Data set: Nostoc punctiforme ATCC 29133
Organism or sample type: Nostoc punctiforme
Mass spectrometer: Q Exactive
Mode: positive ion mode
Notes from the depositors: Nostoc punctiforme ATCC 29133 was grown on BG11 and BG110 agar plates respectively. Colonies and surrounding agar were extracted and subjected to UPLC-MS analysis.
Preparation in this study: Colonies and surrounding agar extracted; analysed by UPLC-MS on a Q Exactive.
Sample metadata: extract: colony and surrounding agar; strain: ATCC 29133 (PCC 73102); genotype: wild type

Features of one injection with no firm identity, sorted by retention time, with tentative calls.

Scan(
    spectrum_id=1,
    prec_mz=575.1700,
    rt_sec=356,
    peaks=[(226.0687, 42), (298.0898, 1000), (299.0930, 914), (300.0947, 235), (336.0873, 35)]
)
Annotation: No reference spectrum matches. Candidate ion formulas, none certain: C27H31N2O10S+ (100% of fragment height).

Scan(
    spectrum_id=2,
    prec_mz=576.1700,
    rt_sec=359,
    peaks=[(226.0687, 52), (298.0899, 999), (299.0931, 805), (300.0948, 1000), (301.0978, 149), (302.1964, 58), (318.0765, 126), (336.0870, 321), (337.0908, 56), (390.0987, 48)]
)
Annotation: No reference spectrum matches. Candidate ion formulas, none certain: C31H30NO8S+ (95% of fragment height).

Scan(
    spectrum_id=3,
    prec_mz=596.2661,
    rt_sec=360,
    peaks=[(138.0551, 128, "C7H8NO2+"), (168.0658, 157, "C8H10NO3+"), (186.0764, 338, "C8H12NO4+"), (229.0934, 76, "C7H17O8+"), (276.1080, 1000, "C11H18NO7+"), (277.1113, 120), (320.0718, 503), (321.0753, 100), (336.0876, 43)]
)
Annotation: Likely formula C24H41N3O14 ([M+H]+, ion C24H42N3O14+). Class: Organooxygen compounds.

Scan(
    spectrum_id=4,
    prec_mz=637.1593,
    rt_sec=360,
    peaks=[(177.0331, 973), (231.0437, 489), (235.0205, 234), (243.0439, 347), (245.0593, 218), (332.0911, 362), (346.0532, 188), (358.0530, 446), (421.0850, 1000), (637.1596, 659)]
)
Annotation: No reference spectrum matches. No formula scored well.

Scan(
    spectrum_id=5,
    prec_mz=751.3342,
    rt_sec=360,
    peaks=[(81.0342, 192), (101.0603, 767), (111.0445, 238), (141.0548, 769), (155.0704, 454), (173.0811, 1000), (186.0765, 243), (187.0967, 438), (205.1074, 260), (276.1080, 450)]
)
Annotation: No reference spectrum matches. No formula scored well. Low-mass fragments fit 101.0603 C5H9O2+, 81.0342 C5H5O+.

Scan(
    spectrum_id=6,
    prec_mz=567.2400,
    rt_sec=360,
    peaks=[(138.0551, 171, "C7H8NO2+"), (144.0656, 34), (168.0657, 215, "C8H10NO3+"), (183.0767, 32), (186.0763, 436, "C8H12NO4+"), (201.0872, 64, "C8H13N2O4+"), (276.1078, 1000, "C11H18NO7+")]
)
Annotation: Best ion formula, uncertain: C23H39N2O14+.
Chance of each structure: CCCC(=O)OC1C(CO)OC(OC2C(CO)OC(O)C(NC(C)=O)C2O)C(NC(C)=O)C1OC(C)C(=O)O as [M+H]+ (in silico) (0.05); COC1OC(COC2OC(C)C(O)C(O)C2O)C(OC2OC(CO)C(O)C(O)C2NC(C)=O)C(O)C1NC(C)=O as [M+H-H2O]+ (0.05); C=CCOC1OC(COC2(C(=O)OC)CC(O)C(NC(C)=O)C(C(O)C(O)CO)O2)C(O)C(O)C1NC(C)=O as [M+H]+ (0.03); something else (0.87)

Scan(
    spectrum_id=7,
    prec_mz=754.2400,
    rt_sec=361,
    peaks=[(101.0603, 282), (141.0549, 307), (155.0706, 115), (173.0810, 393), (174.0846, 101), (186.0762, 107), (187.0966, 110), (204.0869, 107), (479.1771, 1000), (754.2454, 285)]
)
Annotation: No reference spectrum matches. No formula scored well. Low-mass fragments fit 101.0603 C5H9O2+.

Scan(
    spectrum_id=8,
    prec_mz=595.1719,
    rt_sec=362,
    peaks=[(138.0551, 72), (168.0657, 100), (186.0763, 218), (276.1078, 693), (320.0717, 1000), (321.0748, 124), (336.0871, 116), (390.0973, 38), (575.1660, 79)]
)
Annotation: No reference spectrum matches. Candidate ion formulas, none certain: C33H27N2O9+ (91% of fragment height).

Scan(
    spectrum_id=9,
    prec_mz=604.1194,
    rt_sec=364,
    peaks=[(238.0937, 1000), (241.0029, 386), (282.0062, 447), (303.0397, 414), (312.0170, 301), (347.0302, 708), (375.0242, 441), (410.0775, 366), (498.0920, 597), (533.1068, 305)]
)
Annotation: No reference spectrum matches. No formula scored well.

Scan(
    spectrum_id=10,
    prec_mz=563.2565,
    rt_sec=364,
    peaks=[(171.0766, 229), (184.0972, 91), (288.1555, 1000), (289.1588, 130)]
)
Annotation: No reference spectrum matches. Candidate ion formulas, none certain: C23H39N4O12+ (95% of fragment height). Low-mass fragments fit 171.0766 C7H11N2O3+.

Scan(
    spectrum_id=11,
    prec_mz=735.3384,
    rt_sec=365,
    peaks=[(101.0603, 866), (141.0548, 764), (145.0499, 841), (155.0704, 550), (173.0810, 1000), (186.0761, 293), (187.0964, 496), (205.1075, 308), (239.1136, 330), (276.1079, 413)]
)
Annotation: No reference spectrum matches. No formula scored well. Low-mass fragments fit 101.0603 C5H9O2+.

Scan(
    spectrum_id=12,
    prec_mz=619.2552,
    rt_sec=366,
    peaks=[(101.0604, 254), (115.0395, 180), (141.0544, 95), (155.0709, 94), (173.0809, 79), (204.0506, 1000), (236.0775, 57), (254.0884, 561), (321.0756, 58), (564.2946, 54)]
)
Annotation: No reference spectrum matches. No formula scored well. Low-mass fragments fit 115.0395 C5H7O3+, 101.0604 C5H9O2+.

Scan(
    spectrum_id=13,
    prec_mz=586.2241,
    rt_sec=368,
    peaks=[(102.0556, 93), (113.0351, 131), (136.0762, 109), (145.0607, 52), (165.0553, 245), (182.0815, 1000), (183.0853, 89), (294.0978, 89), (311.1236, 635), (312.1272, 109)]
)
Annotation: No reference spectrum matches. No formula scored well. Low-mass fragments fit 145.0607 C5H9N2O3+, 113.0351 C4H5N2O2+, 102.0556 C4H8NO2+.

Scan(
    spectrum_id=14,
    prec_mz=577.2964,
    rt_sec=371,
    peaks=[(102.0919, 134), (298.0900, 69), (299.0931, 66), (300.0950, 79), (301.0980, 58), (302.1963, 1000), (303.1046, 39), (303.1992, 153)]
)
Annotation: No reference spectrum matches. Candidate ion formulas, none certain: C26H45N2O12+ (100% of fragment height). Low-mass fragments fit 102.0919 C5H12NO+.

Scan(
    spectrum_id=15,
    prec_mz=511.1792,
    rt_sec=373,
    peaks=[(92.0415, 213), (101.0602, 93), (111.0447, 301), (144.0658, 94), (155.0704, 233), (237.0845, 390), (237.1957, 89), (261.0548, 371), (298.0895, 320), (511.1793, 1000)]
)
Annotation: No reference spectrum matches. No formula scored well. Low-mass fragments fit 144.0658 C6H10NO3+, 111.0447 C6H7O2+, 101.0602 C5H9O2+.

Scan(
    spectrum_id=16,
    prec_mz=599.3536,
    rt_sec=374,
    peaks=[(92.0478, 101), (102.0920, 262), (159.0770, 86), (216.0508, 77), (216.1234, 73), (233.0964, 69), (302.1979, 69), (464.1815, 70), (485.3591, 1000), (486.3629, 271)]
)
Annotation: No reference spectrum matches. No formula scored well. Low-mass fragments fit 159.0770 C6H11N2O3+, 102.0920 C5H12NO+.

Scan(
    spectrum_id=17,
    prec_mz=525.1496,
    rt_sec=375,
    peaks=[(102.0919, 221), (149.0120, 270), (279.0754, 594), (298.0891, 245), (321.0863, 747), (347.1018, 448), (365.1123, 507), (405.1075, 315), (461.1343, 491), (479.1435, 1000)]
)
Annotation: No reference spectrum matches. Candidate ion formulas, none certain: C21H25N4O12+ (87% of fragment height). Losses from the precursor: CH2O2 + H2O to 461.1343. Low-mass fragments fit 102.0919 C5H12NO+.

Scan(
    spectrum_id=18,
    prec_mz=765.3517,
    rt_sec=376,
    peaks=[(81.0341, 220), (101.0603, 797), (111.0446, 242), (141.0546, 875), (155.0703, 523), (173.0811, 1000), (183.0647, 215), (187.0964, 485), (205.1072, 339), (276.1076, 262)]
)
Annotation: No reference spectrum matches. No formula scored well. Low-mass fragments fit 111.0446 C6H7O2+, 101.0603 C5H9O2+, 81.0341 C5H5O+.

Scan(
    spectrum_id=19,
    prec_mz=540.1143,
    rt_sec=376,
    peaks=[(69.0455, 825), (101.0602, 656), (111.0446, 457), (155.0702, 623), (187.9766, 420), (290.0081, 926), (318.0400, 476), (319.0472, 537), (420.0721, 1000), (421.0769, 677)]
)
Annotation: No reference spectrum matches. No formula scored well. Low-mass fragments fit 111.0446 C6H7O2+, 101.0602 C5H9O2+, 69.0455 C3H5N2+.

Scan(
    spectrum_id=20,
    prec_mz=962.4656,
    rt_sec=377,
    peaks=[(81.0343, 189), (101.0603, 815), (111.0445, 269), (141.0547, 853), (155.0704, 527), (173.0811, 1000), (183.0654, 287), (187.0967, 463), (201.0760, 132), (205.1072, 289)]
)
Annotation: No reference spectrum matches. No formula scored well. Low-mass fragments fit 111.0445 C6H7O2+, 101.0603 C5H9O2+, 81.0343 C5H5O+.

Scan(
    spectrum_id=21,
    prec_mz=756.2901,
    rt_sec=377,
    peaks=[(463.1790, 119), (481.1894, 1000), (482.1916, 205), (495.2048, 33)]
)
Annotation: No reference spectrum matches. Candidate ion formulas, none certain: C27H54N3O17S2+ (100% of fragment height); C30H50N3O17S+ (100% of fragment height).

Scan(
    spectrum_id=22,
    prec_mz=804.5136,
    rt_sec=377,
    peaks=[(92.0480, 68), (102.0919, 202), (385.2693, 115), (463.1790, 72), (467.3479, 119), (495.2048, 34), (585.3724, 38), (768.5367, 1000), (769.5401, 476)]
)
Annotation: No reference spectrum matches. No formula scored well. Losses from the precursor: HCl to 768.5367. Low-mass fragments fit 102.0919 C5H12NO+.

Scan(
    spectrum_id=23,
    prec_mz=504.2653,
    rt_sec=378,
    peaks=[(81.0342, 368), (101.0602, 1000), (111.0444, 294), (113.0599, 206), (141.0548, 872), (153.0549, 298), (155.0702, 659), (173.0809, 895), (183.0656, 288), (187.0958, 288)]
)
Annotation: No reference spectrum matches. No formula scored well. Low-mass fragments fit 101.0602 C5H9O2+, 81.0342 C5H5O+.

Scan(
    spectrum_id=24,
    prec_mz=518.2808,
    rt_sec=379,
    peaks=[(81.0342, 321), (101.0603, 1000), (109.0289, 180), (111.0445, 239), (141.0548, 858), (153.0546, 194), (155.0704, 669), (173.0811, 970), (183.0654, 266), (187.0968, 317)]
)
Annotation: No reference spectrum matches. No formula scored well. Low-mass fragments fit 109.0289 C6H5O2+, 101.0603 C5H9O2+, 81.0342 C5H5O+.

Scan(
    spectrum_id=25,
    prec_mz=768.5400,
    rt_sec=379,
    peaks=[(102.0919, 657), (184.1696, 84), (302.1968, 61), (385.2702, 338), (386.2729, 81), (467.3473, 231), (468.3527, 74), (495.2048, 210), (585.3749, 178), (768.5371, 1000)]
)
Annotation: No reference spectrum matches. No formula scored well. Low-mass fragments fit 102.0919 C5H12NO+.

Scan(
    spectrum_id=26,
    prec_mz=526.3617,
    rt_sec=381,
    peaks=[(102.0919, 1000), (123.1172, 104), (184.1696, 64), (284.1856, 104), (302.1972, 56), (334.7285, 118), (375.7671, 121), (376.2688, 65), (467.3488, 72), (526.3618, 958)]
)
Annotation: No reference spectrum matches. No formula scored well. Low-mass fragments fit 123.1172 C9H15+, 102.0919 C5H12NO+.

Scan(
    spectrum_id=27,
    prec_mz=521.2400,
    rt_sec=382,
    peaks=[(81.0342, 43, "C5H5O+"), (101.0602, 164, "C5H9O2+"), (109.0289, 42, "C6H5O2+"), (137.0712, 105, "C7H9N2O+"), (141.0548, 87, "C7H9O3+"), (155.0816, 1000, "C7H11N2O2+"), (156.0854, 70), (173.0806, 79), (485.3590, 190), (486.3631, 48)]
)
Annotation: Best ion formula, uncertain: C20H37N6O8S+. This spectrum alone may not be enough to confirm it.

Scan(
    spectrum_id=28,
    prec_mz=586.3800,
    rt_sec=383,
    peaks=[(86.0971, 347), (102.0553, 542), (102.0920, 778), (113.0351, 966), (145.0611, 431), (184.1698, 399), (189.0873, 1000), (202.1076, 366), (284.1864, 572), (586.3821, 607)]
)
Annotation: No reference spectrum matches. No formula scored well. Low-mass fragments fit 145.0611 C5H9N2O3+, 113.0351 C4H5N2O2+, 102.0920 C5H12NO+, 102.0553 C4H8NO2+, 86.0971 C5H12N+.

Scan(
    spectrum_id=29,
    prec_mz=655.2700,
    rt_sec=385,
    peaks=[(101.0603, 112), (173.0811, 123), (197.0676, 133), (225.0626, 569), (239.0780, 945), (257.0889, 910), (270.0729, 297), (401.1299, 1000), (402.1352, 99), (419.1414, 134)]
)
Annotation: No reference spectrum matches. No formula scored well. Low-mass fragments fit 101.0603 C5H9O2+.

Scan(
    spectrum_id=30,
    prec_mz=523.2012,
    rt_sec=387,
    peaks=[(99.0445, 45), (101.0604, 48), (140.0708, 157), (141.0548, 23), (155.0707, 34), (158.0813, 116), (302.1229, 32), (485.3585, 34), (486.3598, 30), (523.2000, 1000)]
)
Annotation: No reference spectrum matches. No formula scored well. Low-mass fragments fit 101.0604 C5H9O2+, 99.0445 C5H7O2+.

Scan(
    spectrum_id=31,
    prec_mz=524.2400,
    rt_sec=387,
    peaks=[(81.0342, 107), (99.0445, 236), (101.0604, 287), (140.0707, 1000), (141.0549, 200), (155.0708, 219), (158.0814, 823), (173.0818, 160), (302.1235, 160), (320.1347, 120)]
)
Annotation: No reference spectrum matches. Candidate ion formulas, none certain: C28H34N3O7+ (86% of fragment height). Low-mass fragments fit 101.0604 C5H9O2+, 99.0445 C5H7O2+, 81.0342 C5H5O+.

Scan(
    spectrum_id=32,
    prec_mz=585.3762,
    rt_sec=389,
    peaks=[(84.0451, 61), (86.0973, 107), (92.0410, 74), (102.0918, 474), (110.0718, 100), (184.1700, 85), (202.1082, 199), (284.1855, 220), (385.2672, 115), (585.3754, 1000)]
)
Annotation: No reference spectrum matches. No formula scored well. Low-mass fragments fit 110.0718 C5H8N3+, 102.0918 C5H12NO+, 86.0973 C5H12N+, 84.0451 C4H6NO+.

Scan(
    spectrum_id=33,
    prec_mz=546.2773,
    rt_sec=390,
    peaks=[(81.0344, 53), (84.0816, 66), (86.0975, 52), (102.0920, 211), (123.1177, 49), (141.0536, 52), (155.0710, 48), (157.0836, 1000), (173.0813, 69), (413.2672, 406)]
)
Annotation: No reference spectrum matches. No formula scored well. Low-mass fragments fit 102.0920 C5H12NO+, 86.0975 C5H12N+, 84.0816 C5H10N+, 81.0344 C5H5O+.

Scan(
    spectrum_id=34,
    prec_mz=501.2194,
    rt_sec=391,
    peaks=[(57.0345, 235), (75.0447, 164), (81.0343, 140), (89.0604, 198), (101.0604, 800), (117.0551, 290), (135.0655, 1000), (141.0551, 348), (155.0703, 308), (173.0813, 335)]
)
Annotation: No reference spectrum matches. No formula scored well. Low-mass fragments fit 117.0551 C5H9O3+, 101.0604 C5H9O2+, 89.0604 C4H9O2+, 81.0343 C5H5O+, 75.0447 C3H7O2+, 57.0345 C3H5O+.
